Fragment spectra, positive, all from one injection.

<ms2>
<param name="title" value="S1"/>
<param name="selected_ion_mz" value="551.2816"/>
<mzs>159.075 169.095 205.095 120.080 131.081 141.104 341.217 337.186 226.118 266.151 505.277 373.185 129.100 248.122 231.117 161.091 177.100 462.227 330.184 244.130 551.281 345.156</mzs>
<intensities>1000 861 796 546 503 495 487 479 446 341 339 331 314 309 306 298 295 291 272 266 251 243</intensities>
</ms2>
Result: Losses from the precursor: CH2O2 to 505.277. Formula: undetermined. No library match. It comes off at 196 s.

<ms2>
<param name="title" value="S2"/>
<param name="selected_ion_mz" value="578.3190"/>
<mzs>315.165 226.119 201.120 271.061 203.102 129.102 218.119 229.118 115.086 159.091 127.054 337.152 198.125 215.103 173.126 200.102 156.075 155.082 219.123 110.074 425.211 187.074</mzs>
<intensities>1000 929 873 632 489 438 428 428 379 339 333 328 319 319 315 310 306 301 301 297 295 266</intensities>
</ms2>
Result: Ion formula probably C28H44N5O8+. This spectrum alone may not be enough to confirm it. It comes off at 201 s.
Assigned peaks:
425.211: C22H33O8+
337.152: C15H21N4O5+
315.165: C13H23N4O5+
229.118: C10H17N2O4+
218.119: C13H16NO2+
215.103: C9H15N2O4+
203.102: C8H15N2O4+
200.102: C8H14N3O3+
187.074: C12H11O2+
159.091: C10H11N2+
156.075: C6H10N3O2+
155.082: C7H11N2O2+
129.102: C6H13N2O+
127.054: C10H7+
115.086: C5H11N2O+

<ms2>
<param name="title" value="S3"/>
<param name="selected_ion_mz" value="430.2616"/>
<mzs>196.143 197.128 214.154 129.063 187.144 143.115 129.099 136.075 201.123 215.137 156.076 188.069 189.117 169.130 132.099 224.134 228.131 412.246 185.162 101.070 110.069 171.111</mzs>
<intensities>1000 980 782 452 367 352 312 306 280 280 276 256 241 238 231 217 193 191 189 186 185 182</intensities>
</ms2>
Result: Small ions: 101.070 C4H9N2O+. Formula: undetermined. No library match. It comes off at 214 s.

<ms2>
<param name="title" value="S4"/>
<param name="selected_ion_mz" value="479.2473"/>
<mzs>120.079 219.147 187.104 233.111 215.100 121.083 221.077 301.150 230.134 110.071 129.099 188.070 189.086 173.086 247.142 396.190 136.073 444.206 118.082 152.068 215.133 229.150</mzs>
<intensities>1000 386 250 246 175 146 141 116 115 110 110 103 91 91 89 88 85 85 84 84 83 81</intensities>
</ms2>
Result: C23H35N4O7+; most likely C23H34N4O7 as [M+H]+. No structure assigned. Likely class: Polypeptides. This scan alone may not settle the call. It comes off at 215 s.
Chance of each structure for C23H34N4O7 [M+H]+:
0.17 CC(C)C(NC(=O)C(CC(=O)O)NC(=O)C(NC(=O)C(N)Cc1ccccc1)C(C)C)C(=O)O (in silico)
0.83 something else
Assigned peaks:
396.190: C22H26N3O4+ (CH9NO3 lost)
301.150: C12H21N4O5+
247.142: C14H19N2O2+
233.111: C9H17N2O5+
221.077: C7H13N2O6+
219.147: C13H19N2O+
215.100: C9H15N2O4+
189.086: C7H13N2O4+
188.070: C11H10NO2+
120.079: C8H10N+
110.071: C5H8N3+

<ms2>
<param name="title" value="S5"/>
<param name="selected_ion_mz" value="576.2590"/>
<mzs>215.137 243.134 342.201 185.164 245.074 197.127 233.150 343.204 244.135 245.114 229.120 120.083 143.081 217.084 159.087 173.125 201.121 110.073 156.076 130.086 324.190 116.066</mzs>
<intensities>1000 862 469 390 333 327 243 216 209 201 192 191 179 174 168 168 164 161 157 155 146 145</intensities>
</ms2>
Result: Formula: undetermined. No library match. It comes off at 219 s.

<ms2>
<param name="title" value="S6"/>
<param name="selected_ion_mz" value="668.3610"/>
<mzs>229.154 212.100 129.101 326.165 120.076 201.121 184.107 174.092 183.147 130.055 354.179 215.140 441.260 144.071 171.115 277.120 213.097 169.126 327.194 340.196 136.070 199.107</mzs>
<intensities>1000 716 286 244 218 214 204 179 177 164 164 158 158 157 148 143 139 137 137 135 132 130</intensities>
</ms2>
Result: C30H50N7O10+; most likely C30H49N7O10 as [M+H]+. No structure assigned. Likely class: Peptidomimetics. This scan alone may not settle the call. It comes off at 242 s.
Assigned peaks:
229.154: C11H21N2O3+
201.121: C9H17N2O3+
199.107: C9H15N2O3+
184.107: C8H14N3O2+
183.147: C10H19N2O+
174.092: C11H12NO+
171.115: C13H15+
129.101: C6H13N2O+
120.076: C3H10N3O2+

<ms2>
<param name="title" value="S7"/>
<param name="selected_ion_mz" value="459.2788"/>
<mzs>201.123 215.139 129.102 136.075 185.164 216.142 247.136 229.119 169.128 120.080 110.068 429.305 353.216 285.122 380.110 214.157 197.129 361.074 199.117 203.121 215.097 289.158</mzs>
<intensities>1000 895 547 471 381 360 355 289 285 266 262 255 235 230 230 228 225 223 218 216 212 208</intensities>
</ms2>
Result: Ion formula probably C21H39N4O7+. This spectrum alone may not be enough to confirm it. It comes off at 246 s.
Assigned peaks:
353.216: C17H29N4O4+
215.139: C10H19N2O3+
215.097: C4H15N4O6+
214.157: C15H20N+
201.123: C9H17N2O3+
199.117: C8H15N4O2+
197.129: C10H17N2O2+
185.164: C10H21N2O+
136.075: C8H10NO+
129.102: C6H13N2O+
120.080: C8H10N+

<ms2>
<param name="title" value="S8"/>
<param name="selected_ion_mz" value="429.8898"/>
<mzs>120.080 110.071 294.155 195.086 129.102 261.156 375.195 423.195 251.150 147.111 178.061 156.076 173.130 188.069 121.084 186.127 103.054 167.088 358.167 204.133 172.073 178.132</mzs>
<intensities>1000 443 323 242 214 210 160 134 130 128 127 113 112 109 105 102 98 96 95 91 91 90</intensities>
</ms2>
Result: Small ions: 147.111 C6H15N2O2+, 103.054 C8H7+. Formula: undetermined. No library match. It comes off at 248 s.

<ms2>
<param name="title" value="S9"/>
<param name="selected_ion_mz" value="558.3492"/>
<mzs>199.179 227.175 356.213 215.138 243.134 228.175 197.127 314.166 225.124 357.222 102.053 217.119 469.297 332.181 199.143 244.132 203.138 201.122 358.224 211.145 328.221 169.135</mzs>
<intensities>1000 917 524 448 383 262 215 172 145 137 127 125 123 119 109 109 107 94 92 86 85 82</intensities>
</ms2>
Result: Ion formula probably C26H48N5O8+. It comes off at 251 s.
Chance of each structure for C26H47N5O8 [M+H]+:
0.07 CCC(C)C(N)C(=O)NC(C(=O)NC(CC(C)C)C(=O)NC(CCC(=O)O)C(=O)NC(C)C(=O)O)C(C)CC
0.04 CC(C)CC(N)C(=O)NC(CC(C)C)C(=O)NC(CCC(=O)O)C(=O)NC(CC(C)C)C(=O)NC(C)C(=O)O (in silico)
0.89 something else
Assigned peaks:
469.297: C23H41N4O6+ (C3H7NO2 lost)
332.181: C14H26N3O6+
314.166: C9H24N5O7+
244.132: C15H18NO2+
243.134: C11H19N2O4+
227.175: C12H23N2O2+
215.138: C10H19N2O3+
203.138: C9H19N2O3+
201.122: C9H17N2O3+
199.179: C11H23N2O+
199.143: C10H19N2O2+
197.127: C10H17N2O2+
169.135: C9H17N2O+
102.053: C4H8NO2+

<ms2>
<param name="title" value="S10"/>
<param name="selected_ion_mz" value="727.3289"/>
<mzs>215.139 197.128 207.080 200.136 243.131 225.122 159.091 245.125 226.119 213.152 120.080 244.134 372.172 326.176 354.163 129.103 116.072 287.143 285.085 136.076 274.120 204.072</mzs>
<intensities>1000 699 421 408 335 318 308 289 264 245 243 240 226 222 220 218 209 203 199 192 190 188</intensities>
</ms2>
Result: Formula: undetermined. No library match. It comes off at 263 s.

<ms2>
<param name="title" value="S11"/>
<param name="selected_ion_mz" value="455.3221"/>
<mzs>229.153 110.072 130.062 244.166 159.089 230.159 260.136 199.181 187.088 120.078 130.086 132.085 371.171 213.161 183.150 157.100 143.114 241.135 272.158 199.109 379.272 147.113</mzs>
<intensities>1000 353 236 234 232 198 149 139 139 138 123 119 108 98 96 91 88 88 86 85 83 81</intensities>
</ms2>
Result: C23H43N4O5+; most likely C23H42N4O5 as [M+H]+. No structure assigned. This scan alone may not settle the call. It comes off at 272 s.
Assigned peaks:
379.272: C20H35N4O3+ (C3H8O2 lost)
272.158: C12H22N3O4+
241.135: C15H17N2O+
229.153: C11H21N2O3+
213.161: C16H21+
199.181: C11H23N2O+
183.150: C10H19N2O+
159.089: C10H11N2+
157.100: C12H13+
147.113: C6H15N2O2+
130.086: C6H12NO2+
110.072: C5H8N3+

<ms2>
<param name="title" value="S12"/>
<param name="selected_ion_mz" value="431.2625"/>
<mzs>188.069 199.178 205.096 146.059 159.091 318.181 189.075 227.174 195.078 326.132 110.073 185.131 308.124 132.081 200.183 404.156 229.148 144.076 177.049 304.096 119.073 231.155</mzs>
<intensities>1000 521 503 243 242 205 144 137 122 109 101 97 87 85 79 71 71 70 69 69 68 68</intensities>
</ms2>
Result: Ion formula probably C23H35N4O4+. This scan alone may not settle the call. It comes off at 279 s.
Assigned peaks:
227.174: C12H23N2O2+
205.096: C11H13N2O2+
199.178: C11H23N2O+
188.069: C11H10NO2+
185.131: C14H17+
159.091: C10H11N2+
146.059: C9H8NO+
144.076: C5H10N3O2+
132.081: C9H10N+

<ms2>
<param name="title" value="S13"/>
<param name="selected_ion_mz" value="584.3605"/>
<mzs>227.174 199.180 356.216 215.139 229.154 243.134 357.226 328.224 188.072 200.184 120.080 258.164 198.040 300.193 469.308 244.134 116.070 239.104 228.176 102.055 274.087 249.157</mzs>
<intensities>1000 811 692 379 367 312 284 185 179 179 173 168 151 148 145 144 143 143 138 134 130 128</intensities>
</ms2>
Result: Small ions: 116.070 C5H10NO2+, 102.055 C4H8NO2+. Formula: undetermined. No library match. It comes off at 280 s.

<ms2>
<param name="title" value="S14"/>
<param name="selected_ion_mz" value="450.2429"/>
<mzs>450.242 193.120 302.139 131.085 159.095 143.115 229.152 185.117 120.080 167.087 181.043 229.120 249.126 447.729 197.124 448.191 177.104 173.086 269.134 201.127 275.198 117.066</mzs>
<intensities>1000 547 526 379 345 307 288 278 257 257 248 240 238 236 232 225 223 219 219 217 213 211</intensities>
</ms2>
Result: Ion formula probably C20H32N7O5+. This spectrum alone may not be enough to confirm it. It comes off at 280 s.
Chance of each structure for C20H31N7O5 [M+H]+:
0.39 Arg-Gln-Phe, NC(=O)CCC(NC(=O)C(N)CCCN=C(N)N)C(=O)NC(Cc1ccccc1)C(=O)O
0.61 something else
Assigned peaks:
450.242: precursor
269.134: C10H17N6O3+
201.127: C14H17O+
197.124: C5H17N4O4+
185.117: C10H17O3+
131.085: C10H11+
120.080: C8H10N+
117.066: C4H9N2O2+

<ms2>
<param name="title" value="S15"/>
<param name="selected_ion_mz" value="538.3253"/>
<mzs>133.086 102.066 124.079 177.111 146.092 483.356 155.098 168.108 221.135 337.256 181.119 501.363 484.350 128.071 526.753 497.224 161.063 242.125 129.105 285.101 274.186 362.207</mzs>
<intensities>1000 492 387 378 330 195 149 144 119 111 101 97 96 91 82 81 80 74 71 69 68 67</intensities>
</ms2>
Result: Formula: undetermined. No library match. It comes off at 302 s.

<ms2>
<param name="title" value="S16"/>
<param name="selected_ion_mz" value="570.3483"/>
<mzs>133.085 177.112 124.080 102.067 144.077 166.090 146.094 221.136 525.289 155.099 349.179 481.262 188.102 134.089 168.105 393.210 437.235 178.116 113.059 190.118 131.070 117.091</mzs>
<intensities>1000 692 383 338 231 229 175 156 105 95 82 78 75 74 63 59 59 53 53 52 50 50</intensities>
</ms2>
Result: Ion formula probably C30H49N3NaO6+. Another ion of the same compound would help confirm this. It comes off at 340 s.
Assigned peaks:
525.289: C28H42N2NaO6+ (C2H7N lost)
481.262: C26H38N2NaO5+ (C4H11NO lost)
437.235: C24H34N2NaO4+
349.179: C21H26NaO3+
131.070: C6H11O3+
117.091: C6H13O2+
113.059: C6H9O2+

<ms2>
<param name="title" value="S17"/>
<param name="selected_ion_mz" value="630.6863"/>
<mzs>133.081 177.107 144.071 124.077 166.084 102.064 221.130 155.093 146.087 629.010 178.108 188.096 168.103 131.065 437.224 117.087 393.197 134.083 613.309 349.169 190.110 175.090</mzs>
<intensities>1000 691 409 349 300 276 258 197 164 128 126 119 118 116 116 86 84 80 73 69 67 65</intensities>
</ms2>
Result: Small ions: 124.077 C7H10NO+, 102.064 C3H8N3O+. Formula: undetermined. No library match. It comes off at 348 s.

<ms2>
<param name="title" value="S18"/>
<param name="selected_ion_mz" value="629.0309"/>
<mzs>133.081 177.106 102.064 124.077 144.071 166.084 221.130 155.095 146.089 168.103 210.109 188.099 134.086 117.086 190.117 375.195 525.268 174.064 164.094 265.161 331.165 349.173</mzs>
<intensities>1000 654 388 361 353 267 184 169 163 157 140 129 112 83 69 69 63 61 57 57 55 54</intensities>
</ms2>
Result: Small ions: 124.077 C7H10NO+, 102.064 C3H8N3O+. Formula: undetermined. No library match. It comes off at 348 s.

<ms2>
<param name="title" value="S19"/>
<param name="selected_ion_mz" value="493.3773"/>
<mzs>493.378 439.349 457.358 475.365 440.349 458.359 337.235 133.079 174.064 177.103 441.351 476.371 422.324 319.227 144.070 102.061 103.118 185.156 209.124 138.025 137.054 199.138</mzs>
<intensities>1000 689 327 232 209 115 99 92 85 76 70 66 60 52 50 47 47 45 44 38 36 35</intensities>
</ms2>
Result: Losses from the precursor: H2O to 475.365, 2 H2O to 457.358. Formula: undetermined. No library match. It comes off at 349 s.

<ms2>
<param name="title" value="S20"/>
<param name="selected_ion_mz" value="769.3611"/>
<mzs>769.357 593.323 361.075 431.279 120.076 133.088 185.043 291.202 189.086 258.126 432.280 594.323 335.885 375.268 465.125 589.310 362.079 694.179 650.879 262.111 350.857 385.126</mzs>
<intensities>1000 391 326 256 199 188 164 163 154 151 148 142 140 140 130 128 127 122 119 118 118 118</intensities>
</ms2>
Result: C36H58NaO16+; most likely C36H58O16 as [M+Na]+. No structure assigned. Likely class: Steroids and steroid derivatives. This scan alone may not settle the call. It comes off at 362 s.
Assigned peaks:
769.357: precursor
593.323: C30H50NaO10+
465.125: C18H25O14+
189.086: C10H14NaO2+

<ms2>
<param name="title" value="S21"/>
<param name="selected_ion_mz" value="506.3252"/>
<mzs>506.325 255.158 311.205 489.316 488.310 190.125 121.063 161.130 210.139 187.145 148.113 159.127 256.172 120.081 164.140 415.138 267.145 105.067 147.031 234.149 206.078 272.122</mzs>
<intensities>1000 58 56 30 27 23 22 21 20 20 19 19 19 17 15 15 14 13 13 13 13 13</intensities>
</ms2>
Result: Losses from the precursor: H2O to 488.310. Small ions: 120.081 C8H10N+. Often a marker: 120.081 (phenylalanine immonium); isomers are possible. Formula: undetermined. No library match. It comes off at 364 s.

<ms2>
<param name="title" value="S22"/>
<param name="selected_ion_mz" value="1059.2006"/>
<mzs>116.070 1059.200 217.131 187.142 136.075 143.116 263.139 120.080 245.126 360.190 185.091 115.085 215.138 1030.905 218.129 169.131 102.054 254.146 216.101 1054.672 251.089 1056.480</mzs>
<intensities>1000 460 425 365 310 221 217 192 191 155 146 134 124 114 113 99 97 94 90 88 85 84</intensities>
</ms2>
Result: Small ions: 116.070 C5H10NO2+, 115.085 C5H11N2O+, 102.054 C4H8NO2+. Formula: undetermined. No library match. It comes off at 367 s.

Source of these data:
Organisms in the study include: Homo sapiens, Rattus norvegicus
Mass spectrometer: maXis
Preparation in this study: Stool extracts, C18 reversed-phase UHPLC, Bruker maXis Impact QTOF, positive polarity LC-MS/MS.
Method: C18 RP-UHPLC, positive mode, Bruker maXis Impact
Material: stool
Title: Global Stool Dataset - C18-LC-MS/MS Positive polarity
